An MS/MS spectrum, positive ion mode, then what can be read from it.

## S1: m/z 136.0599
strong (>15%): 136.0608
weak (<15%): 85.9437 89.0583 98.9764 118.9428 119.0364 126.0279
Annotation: Ion formula probably C4H10NO4+. Possibly formed in the source. Elutes at 0.8 min.

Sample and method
Species: Mus musculus
MS platform: maXis
This injection: antibiotics: none; health: NASH,lean, adenomas; genotype: wild type; method: reverse phase C18, ESI positive, maXis Impact HD; extract: ethanol-water (9:1); strain: C57Bl/6; treatment: normal chow diet; time: 11 months; material: feces
Project: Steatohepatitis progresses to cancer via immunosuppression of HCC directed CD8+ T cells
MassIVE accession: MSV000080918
